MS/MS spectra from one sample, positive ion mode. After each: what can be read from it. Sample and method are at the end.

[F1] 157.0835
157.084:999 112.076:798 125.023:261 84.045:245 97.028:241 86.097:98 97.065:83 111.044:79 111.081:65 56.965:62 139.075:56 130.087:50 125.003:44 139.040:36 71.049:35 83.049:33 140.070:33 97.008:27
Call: By mass alone: 112.076 C6H10NO+, 111.044 C6H7O2+, 97.028 C5H5O2+, 84.045 C4H6NO+. Possible markers: 84.045 (glutamate or glutamine fragment). Retention time: 0.5 min.

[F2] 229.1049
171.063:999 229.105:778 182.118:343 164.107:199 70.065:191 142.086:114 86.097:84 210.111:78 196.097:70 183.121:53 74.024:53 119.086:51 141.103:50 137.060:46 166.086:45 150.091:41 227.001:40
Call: By mass alone: 164.107 C10H14NO+, 119.086 C9H11+, 86.097 C5H12N+, 70.065 C4H8N+. Possible markers: 70.065 (proline immonium). Retention time: 0.6 min.

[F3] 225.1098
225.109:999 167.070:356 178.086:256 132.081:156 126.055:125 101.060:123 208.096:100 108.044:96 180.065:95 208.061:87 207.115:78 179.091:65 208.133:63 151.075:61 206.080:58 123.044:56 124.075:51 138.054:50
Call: By mass alone: 132.081 C9H10N+, 101.060 C5H9O2+. Retention time: 0.5 min.

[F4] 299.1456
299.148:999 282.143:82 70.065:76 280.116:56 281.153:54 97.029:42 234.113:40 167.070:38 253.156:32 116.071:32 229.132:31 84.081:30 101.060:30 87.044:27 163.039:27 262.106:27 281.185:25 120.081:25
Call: By mass alone: 116.071 C5H10NO2+, 97.029 C5H5O2+, 87.044 C4H7O2+, 84.081 C5H10N+, 70.065 C4H8N+. Possible markers: 84.081 (lysine or pipecolate immonium), 70.065 (proline immonium). Retention time: 0.6 min.

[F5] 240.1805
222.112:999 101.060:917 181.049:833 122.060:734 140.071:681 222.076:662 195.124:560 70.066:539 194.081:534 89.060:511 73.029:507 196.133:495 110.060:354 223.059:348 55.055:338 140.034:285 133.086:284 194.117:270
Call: Composition C10H26NO5+; not identified further. A better scan would help confirm this. Retention time: 0.5 min.

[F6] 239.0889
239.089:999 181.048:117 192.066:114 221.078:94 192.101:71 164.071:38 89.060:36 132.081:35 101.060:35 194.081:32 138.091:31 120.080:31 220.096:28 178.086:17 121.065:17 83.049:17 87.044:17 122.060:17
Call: Mass differences fit H2O to 221.078. By mass alone: 132.081 C9H10N+, 120.080 C8H10N+, 101.060 C5H9O2+, 89.060 C4H9O2+, 87.044 C4H7O2+, 83.049 C5H7O+. Possible markers: 120.080 (phenylalanine immonium), 89.060 (polyethylene glycol unit). Retention time: 0.6 min.

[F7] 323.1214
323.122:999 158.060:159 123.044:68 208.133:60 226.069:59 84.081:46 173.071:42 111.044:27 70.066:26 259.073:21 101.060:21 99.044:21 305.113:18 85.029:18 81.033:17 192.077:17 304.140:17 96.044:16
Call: Best ion formula, uncertain: C13H20N2NaO6+. Another ion of the same compound would help confirm this. Estimated probability 0.69. Retention time: 0.5 min.
Peak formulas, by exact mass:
70.066 = C4H8N+
81.033 = C5H5O+
84.081 = C5H10N+
85.029 = C4H5O2+
96.044 = C5H6NO+
99.044 = C5H7O2+
101.060 = C5H9O2+
111.044 = C6H7O2+
123.044 = C7H7O2+
158.060 = C10H8NO+
173.071 = C10H9N2O+
208.133 = C12H18NO2+
226.069 = C8H13NNaO5+
323.122 = C13H20N2NaO6+ (precursor)

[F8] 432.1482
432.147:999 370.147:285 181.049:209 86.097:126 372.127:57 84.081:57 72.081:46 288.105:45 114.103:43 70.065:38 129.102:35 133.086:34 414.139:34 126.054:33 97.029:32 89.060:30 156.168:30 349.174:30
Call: Mass differences fit H2O to 414.139, C2H4O2 to 372.127. By mass alone: 133.086 C6H13O3+, 114.103 C5H12N3+, 97.029 C5H5O2+, 89.060 C4H9O2+, 86.097 C5H12N+, 84.081 C5H10N+, 72.081 C4H10N+, 70.065 C4H8N+. Possible markers: 86.097 (leucine or isoleucine immonium), 84.081 (lysine or pipecolate immonium). Retention time: 0.5 min.

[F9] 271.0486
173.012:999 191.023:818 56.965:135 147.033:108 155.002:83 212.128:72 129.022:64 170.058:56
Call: Reads as metal adduct ion. Estimated probability 0.67. Retention time: 0.5 min.

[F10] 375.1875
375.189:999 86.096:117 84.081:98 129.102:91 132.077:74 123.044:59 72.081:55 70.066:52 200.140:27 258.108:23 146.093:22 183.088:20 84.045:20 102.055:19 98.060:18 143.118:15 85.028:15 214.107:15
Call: Best ion formula, uncertain: C15H27N4O7+. This spectrum alone may not be enough to confirm it. Estimated probability 0.66. Retention time: 0.5 min.
Peak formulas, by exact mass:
70.066 = C4H8N+
72.081 = C4H10N+
84.045 = C4H6NO+
84.081 = C5H10N+
85.028 = C4H5O2+
86.096 = C5H12N+
98.060 = C5H8NO+
102.055 = C4H8NO2+
123.044 = C7H7O2+
129.102 = C6H13N2O+
132.077 = C4H10N3O2+
143.118 = C7H15N2O+
146.093 = C5H12N3O2+
183.088 = C7H11N4O2+
200.140 = C9H18N3O2+
214.107 = C10H16NO4+
258.108 = C10H16N3O5+
375.189 = C15H27N4O7+ (precursor)

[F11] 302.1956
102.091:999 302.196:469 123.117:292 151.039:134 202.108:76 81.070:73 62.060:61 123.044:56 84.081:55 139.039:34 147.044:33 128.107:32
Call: Best ion formula, uncertain: C15H28NO5+. Estimated probability 0.66. Retention time: 0.6 min.
Peak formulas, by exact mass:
62.060 = C2H8NO+
81.070 = C6H9+
84.081 = C5H10N+
102.091 = C5H12NO+
123.044 = C7H7O2+
123.117 = C9H15+
151.039 = C8H7O3+
202.108 = C9H16NO4+
302.196 = C15H28NO5+ (precursor)
Structure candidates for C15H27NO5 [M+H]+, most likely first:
0.41 CC1(C)CC(O)CC(C)(C)N1CCOC(=O)CCC(=O)O
0.08 CC1(C)CC(OC(=O)CCC(=O)O)CC(C)(C)N1CCO
0.51 something else

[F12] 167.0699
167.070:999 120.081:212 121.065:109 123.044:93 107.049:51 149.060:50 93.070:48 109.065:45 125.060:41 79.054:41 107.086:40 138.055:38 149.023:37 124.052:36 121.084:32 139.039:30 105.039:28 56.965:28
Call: Mass differences fit H2O to 149.060, CH2O2 to 121.065, C2H4O2 to 107.049, C2H2O3 to 93.070. By mass alone: 139.039 C7H7O3+, 125.060 C7H9O2+, 123.044 C7H7O2+, 121.065 C8H9O+, 109.065 C7H9O+, 107.086 C8H11+, 107.049 C7H7O+, 93.070 C7H9+, 79.054 C6H7+. Retention time: 0.6 min.

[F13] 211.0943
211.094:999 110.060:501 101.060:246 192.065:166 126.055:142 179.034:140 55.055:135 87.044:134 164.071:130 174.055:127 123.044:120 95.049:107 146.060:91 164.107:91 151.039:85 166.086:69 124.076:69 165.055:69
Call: By mass alone: 101.060 C5H9O2+, 87.044 C4H7O2+, 55.055 C4H7+. Retention time: 0.5 min.

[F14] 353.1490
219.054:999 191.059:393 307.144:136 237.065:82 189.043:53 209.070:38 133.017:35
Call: Mass differences fit CH2O2 to 307.144. Formula candidates: C12H25N4O6S+ 0.27. Retention time: 0.6 min.

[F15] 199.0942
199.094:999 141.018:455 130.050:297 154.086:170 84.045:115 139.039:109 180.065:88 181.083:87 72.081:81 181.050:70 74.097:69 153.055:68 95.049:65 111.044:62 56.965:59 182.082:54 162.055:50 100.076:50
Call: Mass differences fit H2O to 181.083. By mass alone: 154.086 C8H12NO2+, 153.055 C8H9O3+, 139.039 C7H7O3+, 130.050 C5H8NO3+. Retention time: 0.5 min.

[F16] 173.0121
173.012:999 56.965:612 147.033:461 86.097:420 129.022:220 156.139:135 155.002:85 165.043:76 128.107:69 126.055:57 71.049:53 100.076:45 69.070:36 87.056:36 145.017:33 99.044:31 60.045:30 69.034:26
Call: Mass differences fit H2O to 155.002, CO2 to 129.022. Retention time: 0.5 min.

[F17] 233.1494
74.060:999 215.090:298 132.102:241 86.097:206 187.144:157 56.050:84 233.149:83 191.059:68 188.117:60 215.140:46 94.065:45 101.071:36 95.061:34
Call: Likely formula C10H20N2O4 ([M+H]+, ion C10H21N2O4+). Likely class: Carboxylic acids and derivatives. Estimated probability 0.96. Retention time: 0.6 min.
Peak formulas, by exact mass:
56.050 = C3H6N+
74.060 = C3H8NO+
86.097 = C5H12N+
94.065 = C6H8N+
132.102 = C6H14NO2+
187.144 = C9H19N2O2+
215.140 = C10H19N2O3+
233.149 = C10H21N2O4+ (precursor)
Structure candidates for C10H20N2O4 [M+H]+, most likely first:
0.30 Threonylleucine, CC(C)CC(NC(=O)C(N)C(C)O)C(=O)O
0.10 Thr-Ile, CCC(C)C(NC(=O)C(N)C(C)O)C(=O)O
0.60 something else

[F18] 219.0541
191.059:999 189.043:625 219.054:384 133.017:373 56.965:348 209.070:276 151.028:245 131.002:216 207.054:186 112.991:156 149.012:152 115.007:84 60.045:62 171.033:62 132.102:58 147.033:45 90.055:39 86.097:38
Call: Likely calcium adduct ion: CaC7H15O5+. Estimated probability 0.96. Retention time: 0.6 min.

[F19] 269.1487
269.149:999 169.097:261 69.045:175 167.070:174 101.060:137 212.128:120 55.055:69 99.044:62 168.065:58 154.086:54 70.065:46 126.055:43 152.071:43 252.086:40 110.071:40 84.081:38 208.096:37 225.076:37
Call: Formula candidates: C13H21N2O4+ 0.90. If right, neutral C13H20N2O4, [M+H]+. If C13H21N2O4+: assigned ions: 212.128 C11H18NO3+, 208.096 C11H14NO3+, 169.097 C8H13N2O2+, 168.065 C8H10NO3+, 167.070 C9H11O3+, 154.086 C8H12NO2+, 152.071 C8H10NO2+, 126.055 C6H8NO2+, 101.060 C5H9O2+, 99.044 C5H7O2+, 84.081 C5H10N+, 70.065 C4H8N+, 69.045 C3H5N2+, 55.055 C4H7+. Retention time: 0.5 min.

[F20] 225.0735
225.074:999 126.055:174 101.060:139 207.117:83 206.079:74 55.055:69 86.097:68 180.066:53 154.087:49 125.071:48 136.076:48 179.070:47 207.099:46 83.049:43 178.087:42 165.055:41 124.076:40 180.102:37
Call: By mass alone: 101.060 C5H9O2+, 83.049 C5H7O+, 55.055 C4H7+. Retention time: 0.6 min.

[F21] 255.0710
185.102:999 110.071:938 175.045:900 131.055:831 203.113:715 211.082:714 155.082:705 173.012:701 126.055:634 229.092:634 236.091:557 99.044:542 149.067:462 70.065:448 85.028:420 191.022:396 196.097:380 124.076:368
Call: Mass differences fit CO2 to 211.082. By mass alone: 155.082 C7H11N2O2+, 126.055 C6H8NO2+, 110.071 C5H8N3+, 85.028 C4H5O2+, 70.065 C4H8N+. Possible markers: 110.071 (histidine immonium), 70.065 (proline immonium). Retention time: 0.5 min.

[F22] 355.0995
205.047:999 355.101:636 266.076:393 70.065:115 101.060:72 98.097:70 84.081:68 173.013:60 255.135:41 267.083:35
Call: By mass alone: 101.060 C5H9O2+, 98.097 C6H12N+, 84.081 C5H10N+, 70.065 C4H8N+. Retention time: 0.5 min.

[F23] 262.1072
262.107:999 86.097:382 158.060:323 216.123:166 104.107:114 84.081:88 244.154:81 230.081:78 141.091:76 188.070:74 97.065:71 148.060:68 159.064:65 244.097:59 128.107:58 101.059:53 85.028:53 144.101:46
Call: Composition C14H16NO4+; not identified further. Estimated probability 0.99. Retention time: 0.5 min.
Peak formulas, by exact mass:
84.081 = C5H10N+
85.028 = C4H5O2+
97.065 = C6H9O+
101.059 = C5H9O2+
141.091 = C8H13O2+
148.060 = C5H10NO4+
158.060 = C10H8NO+
188.070 = C11H10NO2+
230.081 = C13H12NO3+
244.097 = C14H14NO3+
262.107 = C14H16NO4+ (precursor)

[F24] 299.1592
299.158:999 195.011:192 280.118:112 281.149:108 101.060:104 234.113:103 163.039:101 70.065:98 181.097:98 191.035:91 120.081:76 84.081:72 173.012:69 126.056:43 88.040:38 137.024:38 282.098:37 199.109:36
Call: Mass differences fit H2O to 281.149. By mass alone: 126.056 C6H8NO2+, 120.081 C8H10N+, 101.060 C5H9O2+, 88.040 C3H6NO2+, 84.081 C5H10N+, 70.065 C4H8N+. Possible markers: 120.081 (phenylalanine immonium), 84.081 (lysine or pipecolate immonium), 70.065 (proline immonium). Retention time: 0.5 min.

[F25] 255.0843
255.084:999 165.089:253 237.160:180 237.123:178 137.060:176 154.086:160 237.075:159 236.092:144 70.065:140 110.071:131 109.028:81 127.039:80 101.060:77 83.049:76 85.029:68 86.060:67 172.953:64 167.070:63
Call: Mass differences fit H2O to 237.075. By mass alone: 127.039 C6H7O3+, 110.071 C5H8N3+, 109.028 C6H5O2+, 101.060 C5H9O2+, 86.060 C4H8NO+, 85.029 C4H5O2+, 83.049 C5H7O+, 70.065 C4H8N+. Possible markers: 110.071 (histidine immonium), 70.065 (proline immonium). Retention time: 0.6 min.

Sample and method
Species: Homo sapiens
Mass spectrometer: Q Exactive
This injection: method: C18 RP-UHPLC Q Exactive positive; material: feces; extract: 100% water; swab type: S2
Study: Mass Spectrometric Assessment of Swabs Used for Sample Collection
